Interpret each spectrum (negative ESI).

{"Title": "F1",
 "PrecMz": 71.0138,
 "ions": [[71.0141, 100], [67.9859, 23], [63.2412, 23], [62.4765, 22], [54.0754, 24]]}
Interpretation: The ion is C3H3O2-. May be an in-source fragment. Retention time: 56 s. Energy setting: 30.

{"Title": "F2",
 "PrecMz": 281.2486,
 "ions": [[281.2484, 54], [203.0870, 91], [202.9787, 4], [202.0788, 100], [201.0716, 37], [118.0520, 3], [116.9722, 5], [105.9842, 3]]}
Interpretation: The ion is C18H33O2-. Some main peaks are unassigned, so the spectrum may be mixed. Retention time: 65 s. Energy setting: 40.

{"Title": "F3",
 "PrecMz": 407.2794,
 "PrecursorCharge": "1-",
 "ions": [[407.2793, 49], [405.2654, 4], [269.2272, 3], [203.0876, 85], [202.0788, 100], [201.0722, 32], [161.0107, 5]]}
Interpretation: The ion is C24H39O5-. Retention time: 75 s. Energy setting: 40.

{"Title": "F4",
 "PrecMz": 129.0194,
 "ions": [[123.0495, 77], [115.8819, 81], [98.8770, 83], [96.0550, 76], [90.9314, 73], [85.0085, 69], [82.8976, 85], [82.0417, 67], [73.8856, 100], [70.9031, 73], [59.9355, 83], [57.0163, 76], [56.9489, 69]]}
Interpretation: Tentative composition C5H5O4-. Some main peaks are unassigned, so the spectrum may be mixed. The spectrum may be mixed. Retention time: 80 s. Energy setting: 50.

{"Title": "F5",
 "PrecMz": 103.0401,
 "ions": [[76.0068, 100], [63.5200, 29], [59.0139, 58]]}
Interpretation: The ion is C4H7O3-. This scan alone may not settle the call. Retention time: 84 s. Energy setting: 40.

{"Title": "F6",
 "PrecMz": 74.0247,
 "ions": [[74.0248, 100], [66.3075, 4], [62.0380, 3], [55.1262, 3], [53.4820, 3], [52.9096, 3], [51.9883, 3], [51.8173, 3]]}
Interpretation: Tentative composition C2H4NO2-. Retention time: 87 s. Energy setting: 20.

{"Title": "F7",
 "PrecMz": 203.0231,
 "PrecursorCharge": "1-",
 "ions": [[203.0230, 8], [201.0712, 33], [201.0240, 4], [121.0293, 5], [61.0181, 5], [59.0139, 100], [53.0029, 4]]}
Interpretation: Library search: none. No formula scored well. Low-mass fragments fit 121.0293 C7H5O2-, 59.0139 C2H3O2-. The spectrum may be mixed. Retention time: 88 s. Energy setting: 40.

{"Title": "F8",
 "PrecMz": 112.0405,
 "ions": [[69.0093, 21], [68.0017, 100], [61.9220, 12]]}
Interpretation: Tentative composition C5H6NO2-. The spectrum may be mixed. Retention time: 90 s. Energy setting: 40.

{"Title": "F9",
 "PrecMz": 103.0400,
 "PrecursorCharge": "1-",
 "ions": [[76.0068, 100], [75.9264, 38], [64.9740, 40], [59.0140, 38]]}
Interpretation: The ion is C4H7O3-. Retention time: 91 s. Energy setting: 40.

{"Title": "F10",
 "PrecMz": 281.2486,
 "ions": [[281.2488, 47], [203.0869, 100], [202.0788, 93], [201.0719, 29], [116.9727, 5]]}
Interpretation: The ion is C18H33O2-. Some main peaks are unassigned, so the spectrum may be mixed. Retention time: 93 s. Energy setting: 40.

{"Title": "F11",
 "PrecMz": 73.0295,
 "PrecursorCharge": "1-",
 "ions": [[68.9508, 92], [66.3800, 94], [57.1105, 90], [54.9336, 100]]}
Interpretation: The ion is C3H5O2-. May be an in-source fragment. Some main peaks are unassigned, so the spectrum may be mixed. Retention time: 97 s. Energy setting: 20.

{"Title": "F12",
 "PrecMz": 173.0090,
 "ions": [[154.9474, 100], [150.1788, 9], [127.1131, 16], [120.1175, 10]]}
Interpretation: Tentative composition C6H5O6-. Some main peaks are unassigned, so the spectrum may be mixed. The spectrum may be mixed. Retention time: 98 s. Energy setting: 40.

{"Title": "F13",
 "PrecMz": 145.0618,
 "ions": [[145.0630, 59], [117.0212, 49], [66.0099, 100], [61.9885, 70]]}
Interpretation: The ion is C5H9N2O3-. The spectrum may be mixed. Retention time: 99 s. Energy setting: 30.

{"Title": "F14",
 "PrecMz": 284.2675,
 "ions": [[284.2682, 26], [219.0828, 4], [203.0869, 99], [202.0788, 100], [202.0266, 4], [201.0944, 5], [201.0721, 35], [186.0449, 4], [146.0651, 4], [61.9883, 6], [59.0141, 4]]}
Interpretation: The ion is C18H35O2-. What was isolated is the M+1 isotope of that ion. Retention time: 102 s. Energy setting: 40.

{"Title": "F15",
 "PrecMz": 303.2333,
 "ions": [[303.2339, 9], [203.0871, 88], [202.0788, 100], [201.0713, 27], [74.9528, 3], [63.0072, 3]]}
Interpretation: Tentative composition C20H31O2-. Some main peaks are unassigned, so the spectrum may be mixed. Retention time: 102 s. Energy setting: 40.

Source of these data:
Mass spectrometer: Thermo Orbitrap Exploris 120
Preparation in this study: 25 mg colon homogenized in 80% methanol, extracted at -20°C, dried, reconstituted; HILIC (Atlantis BEH Z-HILIC) LC-MS on Orbitrap Exploris 120, negative ESI, m/z 70-1050; pooled QC.
Study design: Intestinal epithelial cell-specific TIGAR knockout mice were compared with floxed control mice to test whether accumulation of 6-phosphogluconate and lactate seen in TIGAR-knockout cells is conserved in vivo. Colon tissue from three mice per genotype was analysed by untargeted metabolomics.
Run type: pooled QC
Method: QC scan range m/z 70-1050
Sample: chromatography: HILIC; Atlantis Premier BEH Z-HILIC Column (2.1 × 100 mm, 1.7 μm); material: Colon
Data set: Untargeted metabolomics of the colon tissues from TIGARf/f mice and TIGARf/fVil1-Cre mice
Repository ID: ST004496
